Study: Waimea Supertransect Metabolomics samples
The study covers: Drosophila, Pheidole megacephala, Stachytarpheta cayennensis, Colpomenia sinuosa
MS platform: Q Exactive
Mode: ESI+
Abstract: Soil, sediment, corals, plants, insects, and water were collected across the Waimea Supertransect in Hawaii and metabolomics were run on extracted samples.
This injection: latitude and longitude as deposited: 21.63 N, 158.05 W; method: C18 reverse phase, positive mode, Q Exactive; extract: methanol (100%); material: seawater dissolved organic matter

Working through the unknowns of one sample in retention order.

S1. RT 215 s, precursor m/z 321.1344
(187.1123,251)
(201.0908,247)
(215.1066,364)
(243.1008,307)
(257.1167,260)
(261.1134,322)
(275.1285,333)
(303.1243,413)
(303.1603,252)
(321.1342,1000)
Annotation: Losses from the precursor: H2O to 303.1243, CH2O2 to 275.1285, C2H4O2 to 261.1134. Ion formula C17H21O6+; adduct and structure open. A better scan would help confirm this. (p = 0.98)

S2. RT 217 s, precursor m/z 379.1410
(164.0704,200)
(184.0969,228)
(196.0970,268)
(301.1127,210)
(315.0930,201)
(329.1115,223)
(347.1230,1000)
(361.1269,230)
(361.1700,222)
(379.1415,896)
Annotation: Ion formula probably C19H23O8+. A better scan would help confirm this. (p = 0.81)

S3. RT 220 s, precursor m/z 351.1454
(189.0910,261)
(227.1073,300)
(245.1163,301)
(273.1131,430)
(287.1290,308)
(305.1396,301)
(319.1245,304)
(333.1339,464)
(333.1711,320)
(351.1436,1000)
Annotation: Losses from the precursor: CH2O2 to 305.1396, CH2O2 + H2O to 287.1290. C18H23O7+; most likely C18H22O7 as [M+H]+. No structure assigned. (p = 0.86)

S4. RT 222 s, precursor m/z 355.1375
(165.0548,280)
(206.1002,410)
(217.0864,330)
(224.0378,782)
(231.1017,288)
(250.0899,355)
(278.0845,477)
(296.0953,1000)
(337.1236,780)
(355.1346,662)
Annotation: Likely calcium adduct ion: CaC15H27N2O3S+. (p = 0.61)

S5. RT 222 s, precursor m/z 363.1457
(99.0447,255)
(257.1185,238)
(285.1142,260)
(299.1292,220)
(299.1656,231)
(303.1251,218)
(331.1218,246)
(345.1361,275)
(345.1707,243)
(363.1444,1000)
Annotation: Losses from the precursor: H2O to 345.1361, CH4O to 331.1218, C2H4O2 to 303.1251, CH2O2 + H2O to 299.1292. Ion formula probably C19H23O7+. (p = 0.60)

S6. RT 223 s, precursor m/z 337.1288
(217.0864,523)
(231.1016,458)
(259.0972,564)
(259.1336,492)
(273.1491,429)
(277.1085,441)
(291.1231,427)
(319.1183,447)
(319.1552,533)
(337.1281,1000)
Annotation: Losses from the precursor: H2O to 319.1183, CH2O2 to 291.1231, C2H4O2 to 277.1085. Ion formula probably C17H21O7+. Possibly formed in the source. (p = 0.65)

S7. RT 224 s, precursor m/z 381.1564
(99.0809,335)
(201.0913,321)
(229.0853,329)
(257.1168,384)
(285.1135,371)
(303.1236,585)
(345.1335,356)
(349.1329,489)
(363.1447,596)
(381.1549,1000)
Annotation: Losses from the precursor: CH4O to 349.1329. Ion formula probably C19H25O8+. (p = 0.63)

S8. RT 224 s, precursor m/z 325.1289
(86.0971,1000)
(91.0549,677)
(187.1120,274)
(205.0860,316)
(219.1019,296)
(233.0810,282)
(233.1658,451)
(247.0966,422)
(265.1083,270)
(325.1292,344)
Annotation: Losses from the precursor: C2H4O2 to 265.1083. Low-mass fragments fit 91.0549 C7H7+, 86.0971 C5H12N+. Possible markers: 91.0549 (benzyl or tropylium), 86.0971 (leucine or isoleucine immonium). No confident formula. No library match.

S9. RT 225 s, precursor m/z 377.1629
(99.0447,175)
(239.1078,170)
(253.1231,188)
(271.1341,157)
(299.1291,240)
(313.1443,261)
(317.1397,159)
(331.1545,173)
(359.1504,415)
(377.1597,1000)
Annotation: C20H25O7+; most likely C20H24O7 as [M+H]+. No structure assigned. (p = 0.73)

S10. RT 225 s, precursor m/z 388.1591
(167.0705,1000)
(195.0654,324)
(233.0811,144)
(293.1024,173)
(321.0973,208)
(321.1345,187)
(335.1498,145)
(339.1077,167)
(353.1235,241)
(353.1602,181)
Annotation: Losses from the precursor: H2O + NH3 to 353.1235. C17H26NO9+; most likely C17H22O9 as [M+NH4]+. No structure assigned. A better scan would help confirm this. (p = 0.81)

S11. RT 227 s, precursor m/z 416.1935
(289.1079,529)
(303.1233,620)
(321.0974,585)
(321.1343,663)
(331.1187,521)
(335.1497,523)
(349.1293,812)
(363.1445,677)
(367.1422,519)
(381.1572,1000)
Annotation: Likely calcium adduct ion: CaC16H35NO7Na+. (p = 0.73)

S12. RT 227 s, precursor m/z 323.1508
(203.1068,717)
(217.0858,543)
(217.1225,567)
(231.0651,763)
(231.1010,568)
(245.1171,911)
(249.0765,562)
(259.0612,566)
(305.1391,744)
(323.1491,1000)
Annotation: C17H23O6+; most likely C17H22O6 as [M+H]+. No structure assigned. (p = 0.86)

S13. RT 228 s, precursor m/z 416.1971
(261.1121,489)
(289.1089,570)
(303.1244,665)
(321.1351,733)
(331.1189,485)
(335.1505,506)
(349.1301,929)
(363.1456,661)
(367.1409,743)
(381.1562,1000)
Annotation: Likely calcium adduct ion: CaC16H35NO7Na+. (p = 0.73)

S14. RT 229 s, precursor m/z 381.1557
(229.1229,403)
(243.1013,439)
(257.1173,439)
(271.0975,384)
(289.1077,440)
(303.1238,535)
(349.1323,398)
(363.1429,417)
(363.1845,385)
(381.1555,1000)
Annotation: Losses from the precursor: CH4O to 349.1323. C19H25O8+; most likely C19H24O8 as [M+H]+. No structure assigned. (p = 0.73)

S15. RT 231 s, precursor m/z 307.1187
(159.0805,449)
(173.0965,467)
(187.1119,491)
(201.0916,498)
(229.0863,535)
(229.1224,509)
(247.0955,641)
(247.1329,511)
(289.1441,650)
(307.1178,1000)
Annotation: Ion formula probably C16H19O6+. A better scan would help confirm this. (p = 0.88)
